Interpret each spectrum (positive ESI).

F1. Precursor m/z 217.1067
55.0545:5[C4H7+] 69.0698:18[C5H9+] 83.0490:17[C5H7O+] 101.0595:9[C5H9O2+] 111.0438:44[C6H7O2+] 111.1166:8[C8H15+] 155.0699:100[C8H11O3+ (loss of C2H6O2)] 173.0805:80[C8H13O4+ (loss of C2H4O)] 199.0964:9[C10H15O4+ (loss of H2O)] 217.1062:62[precursor]
Which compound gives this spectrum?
Tentatively Lactone G (AA-DEG), O=C1CCCCC(=O)OCCOCCO1 (C10H16O5, [M+H]+). Retention time: 507 s.
Candidates for C10H16O5 [M+H]+, with the chance of each: Lactone G (AA-DEG), O=C1CCCCC(=O)OCCOCCO1, p=0.61; something else, p=0.39

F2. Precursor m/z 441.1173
121.0643:10[C8H9O+] 123.0439:24[C7H7O2+] 139.0391:13[C7H7O3+] 193.0494:15[C10H9O4+] 197.0809:8[C10H13O4+] 247.0599:100[C13H11O5+] 251.1164:9 271.0598:25[C15H11O5+] 289.0701:15[C15H13O6+] 301.0700:51[C16H13O6+]
Annotation?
Ion formula probably C23H21O9+. This scan alone may not settle the call. Retention time: 513 s.

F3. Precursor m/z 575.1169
123.0438:100[C7H7O2+] 163.0380:10[C9H7O3+] 165.0555:7 273.0389:10[C14H9O6+] 301.0343:12[C15H9O7+] 301.0695:12[C16H13O6+] 374.6603:7 395.0761:40[C21H15O8+] 423.0714:16[C22H15O9+] 474.9039:8
What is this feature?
Ion formula probably C30H23O12+. Retention time: 518 s.
Candidates for C30H22O12 [M+H]+, with the chance of each: O=C1Oc2cc(O)c3c(c2C12c1c(O)cc(O)cc1OC2c1ccc(O)c(O)c1)OC(c1ccc(O)c(O)c1)C(O)C3, p=0.31; O=C1Oc2c3c(cc(O)c2C12c1c(O)cc(O)cc1OC2c1ccc(O)c(O)c1)OC(c1ccc(O)c(O)c1)C(O)C3, p=0.05; something else, p=0.64

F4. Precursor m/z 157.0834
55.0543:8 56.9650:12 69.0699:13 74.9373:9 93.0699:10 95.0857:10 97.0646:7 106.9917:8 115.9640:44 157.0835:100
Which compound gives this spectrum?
Composition C6H14NaO3+; not identified further. Another ion of the same compound would help confirm this. Retention time: 500 s.

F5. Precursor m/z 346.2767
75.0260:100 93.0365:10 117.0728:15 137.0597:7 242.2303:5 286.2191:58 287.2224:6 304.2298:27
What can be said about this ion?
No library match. Tentative formulas, best first: C19H40NO2S+ 0.32. Neutral losses: C3H6 to 304.2298. Retention time: 513 s.

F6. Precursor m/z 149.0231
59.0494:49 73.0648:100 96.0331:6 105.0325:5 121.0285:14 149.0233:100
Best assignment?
Composition C8H5O3+; not identified further. This scan alone may not settle the call. Some main peaks are unassigned, so the spectrum may be mixed. Retention time: 525 s.

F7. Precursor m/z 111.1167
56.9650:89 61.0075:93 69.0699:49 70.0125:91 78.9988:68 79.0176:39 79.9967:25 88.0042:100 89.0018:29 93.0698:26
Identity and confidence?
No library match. Formula: undetermined. Neutral losses: C3H6 to 69.0699. Low-mass fragments fit 69.0699 C5H9+. Retention time: 512 s.

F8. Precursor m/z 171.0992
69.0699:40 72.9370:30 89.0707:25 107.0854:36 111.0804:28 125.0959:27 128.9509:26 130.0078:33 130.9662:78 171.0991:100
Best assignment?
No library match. Formula: undetermined. Retention time: 517 s.

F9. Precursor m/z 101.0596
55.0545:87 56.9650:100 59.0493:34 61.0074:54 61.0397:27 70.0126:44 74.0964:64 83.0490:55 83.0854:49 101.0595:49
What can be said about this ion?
Composition C5H9O2+; not identified further. May be an in-source fragment. Some main peaks are unassigned, so the spectrum may be mixed. Retention time: 504 s.

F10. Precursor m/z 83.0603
55.0545:10 56.0497:17[C3H6N+ (loss of HCN)] 64.0408:2 74.0597:3 83.0603:100[precursor]
Annotation?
Likely formula C4H6N2 ([M+H]+, ion C4H7N2+). This scan alone may not settle the call. Retention time: 528 s.
Candidates for C4H6N2 [M+H]+, with the chance of each: Fomepizole, Cc1cn[nH]c1, p=0.31; 4-methylimidazole, Cc1cnc[nH]1, p=0.05; N-methylpyrazole, Cn1cccn1, p=0.03; 5-methyl-1H-pyrazole, Cc1ccn[nH]1, p=0.03; 1-Methylimidazole, Cn1ccnc1, p=0.03; something else, p=0.55

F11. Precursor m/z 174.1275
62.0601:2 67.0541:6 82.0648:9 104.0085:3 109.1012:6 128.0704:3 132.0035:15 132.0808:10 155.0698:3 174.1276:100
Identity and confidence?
Composition C12H16N+; not identified further. This scan alone may not settle the call. Retention time: 495 s.

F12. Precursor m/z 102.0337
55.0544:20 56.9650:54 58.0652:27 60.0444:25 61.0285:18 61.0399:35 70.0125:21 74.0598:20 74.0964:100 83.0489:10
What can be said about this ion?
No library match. Formula: undetermined. Retention time: 522 s.

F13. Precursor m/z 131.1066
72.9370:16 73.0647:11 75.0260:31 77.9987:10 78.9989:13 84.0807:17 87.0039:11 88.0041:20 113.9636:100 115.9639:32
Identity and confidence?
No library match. Formula: undetermined. Low-mass fragments fit 84.0807 C5H10N+, 73.0647 C4H9O+. Retention time: 512 s.

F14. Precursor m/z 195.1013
81.0334:100[C5H5O+] 85.0283:7[C4H5O2+] 89.0597:8 109.0284:30[C6H5O2+ (loss of C5H10O)] 113.9404:9 113.9636:52 125.0598:12[C7H9O2+ (loss of C4H6O)] 153.0546:15[C8H9O3+ (loss of C3H6)] 163.0752:19[C10H11O2+ (loss of CH4O)] 177.0908:6[C11H13O2+ (loss of H2O)]
Annotation?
Likely formula C11H14O3 ([M+H]+, ion C11H15O3+). Retention time: 495 s.

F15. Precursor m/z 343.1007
75.0260:29 81.0333:7[C5H5O+] 105.0334:17[C7H5O+] 123.0438:7[C7H7O2+] 135.0798:5[C9H11O+] 140.0466:6 163.0756:21[C10H11O2+] 179.0012:6 181.0494:100[C9H9O4+] 234.0357:7
What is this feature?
Ion formula probably C15H19O9+. Retention time: 523 s.
Candidates for C15H20O10 [M+H-H2O]+, with the chance of each: COc1cc(C(=O)OCC2OC(O)C(O)C(O)C2O)cc(OC)c1O, p=0.40; something else, p=0.60

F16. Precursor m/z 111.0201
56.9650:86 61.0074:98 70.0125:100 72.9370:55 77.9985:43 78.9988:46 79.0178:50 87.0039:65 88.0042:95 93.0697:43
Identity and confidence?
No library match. Formula: undetermined. Retention time: 519 s.

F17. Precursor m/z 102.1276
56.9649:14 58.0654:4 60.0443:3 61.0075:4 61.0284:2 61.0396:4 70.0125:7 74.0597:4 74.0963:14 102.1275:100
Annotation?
Composition C6H16N+; not identified further. Retention time: 507 s.

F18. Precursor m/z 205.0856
57.0699:15[C4H9+] 87.0438:18[C4H7O2+] 96.9607:4 101.9643:5 109.1008:7 128.9503:7 145.9297:7 149.0231:100[C8H5O3+ (loss of C4H8)] 163.9404:20 187.0417:5
Identity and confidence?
Tentatively Monobutyl phthalate, CCCCOC(=O)c1ccccc1C(=O)O (C12H14O4, [M+H-H2O]+). Retention time: 511 s.
Candidates for C12H14O4 [M+H-H2O]+, with the chance of each: Monobutyl phthalate, CCCCOC(=O)c1ccccc1C(=O)O, p=0.52; something else, p=0.48

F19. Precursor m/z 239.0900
59.0494:32[C3H7O+] 89.0597:6[C4H9O2+] 91.0543:5[C7H7+] 105.0335:100[C7H5O+] 147.0442:6[C9H7O2+ (loss of C3H8O3)] 149.0594:7[C9H9O2+ (loss of C3H6O3)] 163.0753:75[C10H11O2+ (loss of C2H4O3)] 177.0540:6[C10H9O3+ (loss of C2H6O2)] 209.0807:5[C11H13O4+ (loss of CH2O)] 239.0909:8[precursor]
Best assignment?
Ion formula probably C12H15O5+. This scan alone may not settle the call. Retention time: 503 s.

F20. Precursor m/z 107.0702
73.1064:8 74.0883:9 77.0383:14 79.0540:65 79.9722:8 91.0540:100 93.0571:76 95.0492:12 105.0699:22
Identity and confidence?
Composition C4H11O3+; not identified further. This scan alone may not settle the call. Some main peaks are unassigned, so the spectrum may be mixed. Retention time: 509 s.

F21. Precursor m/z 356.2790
118.0773:19[C9H10+•] 123.0438:6[C7H7O2+] 137.0598:11[C8H9O2+] 159.0799:4[C11H11O+] 160.1240:4 161.0956:100[C11H13O+] 175.1114:4[C12H15O+] 176.1194:31[C12H16O+•] 177.0905:44[C11H13O2+] 249.1845:93
Which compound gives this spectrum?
Tentatively 1,4-bis(2-tert-butylperoxypropan-2-yl)benzene, CC(C)(C)OOC(C)(C)c1ccc(C(C)(C)OOC(C)(C)C)cc1 (C20H34O4, [M+NH4]+). Retention time: 513 s.
Candidates for C20H34O4 [M+NH4]+, with the chance of each: 1,4-bis(2-tert-butylperoxypropan-2-yl)benzene, CC(C)(C)OOC(C)(C)c1ccc(C(C)(C)OOC(C)(C)C)cc1, p=0.56; something else, p=0.44

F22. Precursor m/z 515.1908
137.0598:27[C8H9O2+] 147.0443:8[C9H7O2+] 149.0598:34[C9H9O2+] 151.0386:82[C8H7O3+] 177.0542:100[C10H9O3+] 179.0709:7[C10H11O3+] 213.0912:9[C14H13O2+] 241.0846:10[C15H13O3+] 271.0960:34[C16H15O4+] 273.1111:24[C16H17O4+]
Annotation?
[M+H]+ of C27H30O10; a weak lead is COc1cc(C(CO)C(=O)c2ccc(OC(CO)C(O)c3ccc(O)c(OC)c3)c(OC)c2)ccc1O or something close to it. Retention time: 527 s.
Candidates for C27H30O10 [M+H]+, with the chance of each: COc1cc(C(CO)C(=O)c2ccc(OC(CO)C(O)c3ccc(O)c(OC)c3)c(OC)c2)ccc1O, p=0.34; something else, p=0.66

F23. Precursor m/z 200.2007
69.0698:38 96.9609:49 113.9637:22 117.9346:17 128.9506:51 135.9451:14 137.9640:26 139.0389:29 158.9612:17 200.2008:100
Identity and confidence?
Ion formula probably C12H26NO+. This scan alone may not settle the call. Some main peaks are unassigned, so the spectrum may be mixed. Retention time: 520 s.

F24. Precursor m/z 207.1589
57.0700:10[C4H9+] 59.0494:31[C3H7O+] 73.0647:73[C4H9O+] 84.9596:100 89.0597:28[C4H9O2+] 101.0596:17[C5H9O2+] 125.9862:23
Identity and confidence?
Composition C10H23O4+; not identified further. Retention time: 516 s.

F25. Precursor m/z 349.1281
107.0491:14[C7H7O+] 111.0438:17[C6H7O2+] 123.0438:64[C7H7O2+] 125.0595:69[C7H9O2+] 135.0438:13[C8H7O2+] 153.0544:100[C8H9O3+] 163.0388:13[C9H7O3+] 194.9743:14 231.0647:17[C13H11O4+] 271.0596:16[C15H11O5+ (loss of C3H10O2)]
Which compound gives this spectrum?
Ion formula probably C18H21O7+. Retention time: 502 s.

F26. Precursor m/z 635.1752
123.0439:84[C7H7O2+] 135.0441:86[C8H7O2+] 139.0388:100[C7H7O3+] 163.0391:33[C9H7O3+] 231.0655:52[C13H11O4+] 245.0806:35[C14H13O4+] 255.0658:21[C15H11O4+] 295.0600:46[C17H11O5+] 313.0703:49[C17H13O6+] 325.0700:37[C18H13O6+]
Identity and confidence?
Likely formula C33H30O13 ([M+H]+, ion C33H31O13+). This scan alone may not settle the call. Retention time: 509 s.

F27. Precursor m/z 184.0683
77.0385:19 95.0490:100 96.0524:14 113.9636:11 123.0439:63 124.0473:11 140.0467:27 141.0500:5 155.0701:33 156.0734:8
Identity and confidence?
Likely Syringaldehyde, COc1cc(C=O)cc(OC)c1O (C9H10O4, [M+H]+). Likely class: Phenols. The selected precursor is its M+1 isotope peak. Retention time: 498 s.

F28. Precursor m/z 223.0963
97.9686:7 113.9635:14 141.9585:18 149.0231:100[C8H5O3+ (loss of C4H10O)] 150.0266:5 177.0544:9[C10H9O3+ (loss of C2H6O)]
Identity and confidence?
Tentatively Diethyl phthalate, CCOC(=O)c1ccccc1C(=O)OCC (C12H14O4, [M+H]+). Likely class: Benzene and substituted derivatives. Retention time: 508 s.
Candidates for C12H14O4 [M+H]+, with the chance of each: Diethyl phthalate, CCOC(=O)c1ccccc1C(=O)OCC, p=0.63; something else, p=0.37

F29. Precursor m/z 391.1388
137.0594:36[C8H9O2+] 149.0232:100[C8H5O3+] 149.0595:4[C9H9O2+] 151.0392:4[C8H7O3+] 161.0594:9[C10H9O2+] 189.0912:10[C12H13O2+] 219.1011:34[C13H15O3+] 253.0854:10[C16H13O3+] 285.1118:4[C17H17O4+] 311.0905:6[C18H15O5+ (loss of C2H8O3)]
Annotation?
Likely formula C20H22O8 ([M+H]+, ion C20H23O8+). Retention time: 526 s.

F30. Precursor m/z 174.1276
58.0651:8[C3H8N+] 82.0650:12[C5H8N+ (loss of C7H8)] 83.0853:3[C6H11+ (loss of C6H5N)] 104.0083:3 109.1010:6[C8H13+ (loss of C4H3N)] 111.0436:3 128.0706:5 132.0034:19 132.0806:11[C9H10N+ (loss of C3H6)] 174.1276:100[precursor]
What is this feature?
Composition C12H16N+; not identified further. This scan alone may not settle the call. Retention time: 517 s.

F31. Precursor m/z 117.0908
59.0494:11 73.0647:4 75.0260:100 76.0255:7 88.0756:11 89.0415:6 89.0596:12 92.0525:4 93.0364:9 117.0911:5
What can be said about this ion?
Composition C6H13O2+; not identified further. This scan alone may not settle the call. Some main peaks are unassigned, so the spectrum may be mixed. Retention time: 514 s.

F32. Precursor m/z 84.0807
55.0544:20[C4H7+ (loss of CH3N)] 56.0496:26[C3H6N+ (loss of C2H4)] 64.0560:13 68.0492:15[C4H6N+ (loss of CH4)] 84.0807:100[precursor]
What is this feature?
Likely formula C5H9N ([M+H]+, ion C5H10N+). Retention time: 517 s.
Candidates for C5H9N [M+H]+, with the chance of each: Pentanenitrile, CCCCC#N, p=0.16; 1,2,3,6-Tetrahydropyridine, C1=CCNCC1, p=0.13; 2-methyl-1-azabicyclo[1.1.1]pentane, CC1C2CN1C2, p=0.11; 2-ethyl-1-methylazirine, CCC1=CN1C, p=0.03; something else, p=0.57

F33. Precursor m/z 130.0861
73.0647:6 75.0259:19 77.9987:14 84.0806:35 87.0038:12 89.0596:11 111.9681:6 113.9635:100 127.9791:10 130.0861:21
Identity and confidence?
Likely formula C6H11NO2 ([M+H]+, ion C6H12NO2+). Some main peaks are unassigned, so the spectrum may be mixed. Retention time: 515 s.

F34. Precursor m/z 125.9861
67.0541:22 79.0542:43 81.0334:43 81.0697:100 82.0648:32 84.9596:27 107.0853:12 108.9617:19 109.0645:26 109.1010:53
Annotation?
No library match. Formula: undetermined. Retention time: 506 s.

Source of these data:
Organisms in the study include: Aspergillaceae sp., Meruliaceae sp.
Mass spectrometer: Q Exactive Plus
Preparation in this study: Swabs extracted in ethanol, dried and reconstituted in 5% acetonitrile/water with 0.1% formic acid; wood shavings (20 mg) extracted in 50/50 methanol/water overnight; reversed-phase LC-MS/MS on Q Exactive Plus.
Extract: 50/50 methanol/water
Material: unwetted wood shavings
Dataset: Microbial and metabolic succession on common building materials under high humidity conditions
Tags: metabolomics, built environment, wood
Accession: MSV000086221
